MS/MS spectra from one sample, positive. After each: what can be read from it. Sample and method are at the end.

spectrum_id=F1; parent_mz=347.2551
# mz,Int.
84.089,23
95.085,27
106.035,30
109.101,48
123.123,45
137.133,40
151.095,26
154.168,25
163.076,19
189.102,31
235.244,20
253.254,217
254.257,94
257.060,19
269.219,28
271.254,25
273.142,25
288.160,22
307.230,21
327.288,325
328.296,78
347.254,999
Best ion formula, uncertain: C20H36NaO3+. This ion alone may not settle the call. RT 7.5 min.

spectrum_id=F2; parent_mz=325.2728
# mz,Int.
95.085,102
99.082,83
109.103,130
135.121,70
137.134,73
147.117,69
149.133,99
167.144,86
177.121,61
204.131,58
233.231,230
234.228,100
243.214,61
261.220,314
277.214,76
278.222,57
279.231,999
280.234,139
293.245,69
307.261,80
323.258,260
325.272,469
C20H37O3+; most likely C20H36O3 as [M+H]+. No structure assigned. RT 7.6 min.
Assigned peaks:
325.272: C20H37O3+ precursor
307.261: C20H35O2+
293.245: C19H33O2+
279.231: C18H31O2+
261.220: C18H29O+
167.144: C11H19O+
149.133: C11H17+
147.117: C11H15+
137.134: C10H17+
95.085: C7H11+

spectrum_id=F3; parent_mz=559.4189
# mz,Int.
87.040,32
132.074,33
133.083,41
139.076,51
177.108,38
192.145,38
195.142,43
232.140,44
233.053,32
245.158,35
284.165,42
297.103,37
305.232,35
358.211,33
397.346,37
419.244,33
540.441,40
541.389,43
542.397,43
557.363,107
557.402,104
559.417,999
Best ion formula, uncertain: C29H60NaO8+. This ion alone may not settle the call. RT 7.7 min.

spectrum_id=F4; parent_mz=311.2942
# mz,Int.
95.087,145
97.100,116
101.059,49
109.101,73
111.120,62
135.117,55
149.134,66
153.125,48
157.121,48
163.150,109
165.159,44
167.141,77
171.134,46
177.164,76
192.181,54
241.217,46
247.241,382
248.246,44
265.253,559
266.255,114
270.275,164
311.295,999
A weak lead: FA 18:1 ethyl ester, C20H38O2, [M+H]+. RT 7.7 min.
Assigned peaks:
311.295: C20H39O2+ precursor
265.253: C18H33O+
247.241: C18H31+
241.217: C15H29O2+
157.121: C9H17O2+
149.134: C11H17+
135.117: C10H15+
109.101: C8H13+
101.059: C5H9O2+
97.100: C7H13+
95.087: C7H11+

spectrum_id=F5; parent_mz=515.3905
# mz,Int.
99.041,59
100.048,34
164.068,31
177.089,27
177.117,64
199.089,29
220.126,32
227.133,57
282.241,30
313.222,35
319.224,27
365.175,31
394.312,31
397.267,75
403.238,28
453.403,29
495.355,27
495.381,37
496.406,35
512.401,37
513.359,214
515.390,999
Best ion formula, uncertain: C27H56NaO7+. This ion alone may not settle the call. RT 7.7 min.

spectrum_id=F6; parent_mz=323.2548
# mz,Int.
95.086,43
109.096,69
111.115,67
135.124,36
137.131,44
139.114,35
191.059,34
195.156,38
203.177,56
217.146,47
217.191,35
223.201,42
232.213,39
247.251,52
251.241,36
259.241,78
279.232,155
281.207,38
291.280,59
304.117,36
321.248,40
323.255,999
Best ion formula, uncertain: C20H35O3+. A better scan would help confirm this. RT 7.7 min.

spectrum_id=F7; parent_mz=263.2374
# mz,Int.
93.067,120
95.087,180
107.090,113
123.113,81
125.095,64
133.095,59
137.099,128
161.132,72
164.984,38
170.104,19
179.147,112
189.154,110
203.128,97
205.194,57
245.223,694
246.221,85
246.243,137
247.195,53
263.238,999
Best ion formula, uncertain: C18H31O+. Possibly formed in the source. RT 7.5 min.

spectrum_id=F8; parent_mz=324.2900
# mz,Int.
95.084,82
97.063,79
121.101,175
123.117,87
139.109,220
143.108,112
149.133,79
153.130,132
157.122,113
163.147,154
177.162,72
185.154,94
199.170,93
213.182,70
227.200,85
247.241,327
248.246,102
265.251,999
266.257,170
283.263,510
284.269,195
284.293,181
Best ion formula, uncertain: C20H38NO2+. RT 7.8 min.
Assigned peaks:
283.263: C18H35O2+
265.251: C18H33O+
247.241: C18H31+
227.200: C14H27O2+
199.170: C12H23O2+
185.154: C11H21O2+
177.162: C13H21+
157.122: C9H17O2+
149.133: C11H17+
123.117: C9H15+
121.101: C9H13+

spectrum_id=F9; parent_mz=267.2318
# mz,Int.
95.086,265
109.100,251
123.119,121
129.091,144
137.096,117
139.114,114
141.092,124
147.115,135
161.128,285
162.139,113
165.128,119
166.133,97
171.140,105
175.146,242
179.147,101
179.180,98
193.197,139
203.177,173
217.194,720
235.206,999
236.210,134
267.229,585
Candidate ion formulas, none certain: C17H31O2+ 0.67. Under C17H31O2+: peaks explained: 235.206 C16H27O+, 217.194 C16H25+, 179.180 C13H23+, 165.128 C11H17O+, 141.092 C8H13O2+, 137.096 C9H13O+, 129.091 C7H13O2+, 109.100 C8H13+, 95.086 C7H11+. Losses from the precursor: CH4O to 235.206. RT 7.7 min.

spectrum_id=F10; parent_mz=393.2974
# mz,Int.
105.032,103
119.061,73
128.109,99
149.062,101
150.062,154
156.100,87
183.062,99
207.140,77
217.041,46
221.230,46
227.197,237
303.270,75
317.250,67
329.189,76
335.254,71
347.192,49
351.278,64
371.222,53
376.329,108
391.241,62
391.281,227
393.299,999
Best ion formula, uncertain: C24H41O4+. A better scan would help confirm this. RT 7.7 min.

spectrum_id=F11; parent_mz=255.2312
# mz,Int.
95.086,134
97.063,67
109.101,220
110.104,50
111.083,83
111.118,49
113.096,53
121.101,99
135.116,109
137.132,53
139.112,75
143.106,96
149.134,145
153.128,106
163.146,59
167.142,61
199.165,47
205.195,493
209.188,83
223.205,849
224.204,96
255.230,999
The ion is C16H31O2+. A better scan would help confirm this. RT 7.8 min.
Assigned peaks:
255.230: C16H31O2+ precursor
223.205: C15H27O+
209.188: C14H25O+
205.195: C15H25+
167.142: C11H19O+
153.128: C10H17O+
143.106: C8H15O2+
139.112: C9H15O+
137.132: C10H17+
135.116: C10H15+
121.101: C9H13+
113.096: C7H13O+
109.101: C8H13+
95.086: C7H11+

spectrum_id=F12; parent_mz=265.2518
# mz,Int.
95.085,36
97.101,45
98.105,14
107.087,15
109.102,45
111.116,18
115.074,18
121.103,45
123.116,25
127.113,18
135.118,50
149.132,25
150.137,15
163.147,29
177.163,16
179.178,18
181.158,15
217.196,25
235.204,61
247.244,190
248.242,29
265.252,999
The ion is C18H33O+. A better scan would help confirm this. RT 7.8 min.

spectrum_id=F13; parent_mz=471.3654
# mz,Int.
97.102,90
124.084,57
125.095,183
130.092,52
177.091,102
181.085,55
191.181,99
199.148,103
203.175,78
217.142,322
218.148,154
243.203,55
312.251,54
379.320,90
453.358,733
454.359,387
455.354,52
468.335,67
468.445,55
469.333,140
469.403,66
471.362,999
Losses from the precursor: H2O to 453.358. Fragments with one fitting formula: 97.102 C7H13+. RT 7.8 min.

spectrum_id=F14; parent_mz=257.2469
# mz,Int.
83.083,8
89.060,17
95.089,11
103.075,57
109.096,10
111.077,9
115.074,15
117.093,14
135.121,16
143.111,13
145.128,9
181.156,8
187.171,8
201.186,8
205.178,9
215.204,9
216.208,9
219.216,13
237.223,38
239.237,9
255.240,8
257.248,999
The ion is C16H33O2+. RT 7.6 min.

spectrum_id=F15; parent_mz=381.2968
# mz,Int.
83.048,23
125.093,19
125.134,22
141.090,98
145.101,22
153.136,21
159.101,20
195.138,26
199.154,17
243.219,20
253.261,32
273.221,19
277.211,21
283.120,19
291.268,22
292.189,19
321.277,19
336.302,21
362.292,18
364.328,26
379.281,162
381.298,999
Candidate ion formulas, none certain: C23H41O4+ 0.19. Losses from the precursor: C2H4O2 to 321.277. Fragments with one fitting formula: 145.101 C11H13+. RT 7.7 min.

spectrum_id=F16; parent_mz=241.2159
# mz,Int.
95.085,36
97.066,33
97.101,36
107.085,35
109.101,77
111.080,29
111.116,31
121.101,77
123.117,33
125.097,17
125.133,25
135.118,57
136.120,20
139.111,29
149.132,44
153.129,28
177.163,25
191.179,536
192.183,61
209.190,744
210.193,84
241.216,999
A weak lead: FA 14:1 methyl ester, C15H28O2, [M+H]+. RT 7.6 min.
Assigned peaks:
241.216: C15H29O2+ precursor
209.190: C14H25O+
191.179: C14H23+
123.117: C9H15+
121.101: C9H13+
111.116: C8H15+
109.101: C8H13+
107.085: C8H11+
97.101: C7H13+
97.066: C6H9O+
95.085: C7H11+

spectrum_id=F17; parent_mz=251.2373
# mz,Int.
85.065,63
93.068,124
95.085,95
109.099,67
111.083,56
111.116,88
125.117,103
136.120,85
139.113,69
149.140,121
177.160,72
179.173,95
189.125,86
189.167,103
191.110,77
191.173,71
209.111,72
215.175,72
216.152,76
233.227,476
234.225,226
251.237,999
Best ion formula, uncertain: C17H31O+. RT 7.5 min.

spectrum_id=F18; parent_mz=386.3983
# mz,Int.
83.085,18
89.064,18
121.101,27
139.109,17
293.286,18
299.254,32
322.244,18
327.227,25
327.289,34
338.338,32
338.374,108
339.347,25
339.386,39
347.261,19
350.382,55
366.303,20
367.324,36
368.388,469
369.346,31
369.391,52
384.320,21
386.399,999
Best ion formula, uncertain: C24H52NO2+. RT 7.8 min.
Assigned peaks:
386.399: C24H52NO2+ precursor
368.388: C24H50NO+
121.101: C9H13+

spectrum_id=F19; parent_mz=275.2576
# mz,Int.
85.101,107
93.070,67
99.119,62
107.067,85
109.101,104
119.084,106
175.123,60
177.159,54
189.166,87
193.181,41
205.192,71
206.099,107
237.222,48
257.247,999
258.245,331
Best ion formula, uncertain: C16H35O3+. A better scan would help confirm this. RT 7.6 min.
Assigned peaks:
257.247: C16H33O2+
109.101: C8H13+
93.070: C7H9+
85.101: C6H13+

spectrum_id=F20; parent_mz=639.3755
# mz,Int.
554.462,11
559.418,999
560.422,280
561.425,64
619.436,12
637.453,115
C29H60NaO11S+; most likely C29H60O11S as [M+Na]+. No structure assigned. Likely class: Organic sulfuric acids and derivatives. RT 7.6 min.
Candidates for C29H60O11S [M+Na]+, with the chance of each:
CCCCCCCCCCCCCCCOCCOCCOCCOCCOCCOCCOCCOS(=O)(=O)O (in silico) (0.20)
something else (0.80)
Assigned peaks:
559.418: C29H60NaO8+

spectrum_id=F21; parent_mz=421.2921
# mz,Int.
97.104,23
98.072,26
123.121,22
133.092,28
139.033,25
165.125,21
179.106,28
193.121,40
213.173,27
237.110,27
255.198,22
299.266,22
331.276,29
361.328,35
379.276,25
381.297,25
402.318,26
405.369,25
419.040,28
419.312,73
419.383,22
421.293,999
Best ion formula, uncertain: C23H42NaO5+. This ion alone may not settle the call. RT 7.8 min.

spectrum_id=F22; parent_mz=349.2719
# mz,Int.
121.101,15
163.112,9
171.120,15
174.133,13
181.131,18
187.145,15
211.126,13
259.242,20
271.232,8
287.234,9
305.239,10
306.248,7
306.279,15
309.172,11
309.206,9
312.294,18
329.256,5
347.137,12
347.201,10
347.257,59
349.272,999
Best ion formula, uncertain: C22H37O3+. A better scan would help confirm this. RT 7.7 min.

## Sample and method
Species: Homo sapiens
Mass spectrometer: maXis
Preparation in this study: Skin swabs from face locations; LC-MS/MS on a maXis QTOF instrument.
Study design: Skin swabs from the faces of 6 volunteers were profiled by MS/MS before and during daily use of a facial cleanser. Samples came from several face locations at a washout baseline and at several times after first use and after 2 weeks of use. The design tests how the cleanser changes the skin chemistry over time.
Sample metadata: time: day 1, 4 hours after first use; treatment: Colgate facial cleanser; material: facial skin swab
Project: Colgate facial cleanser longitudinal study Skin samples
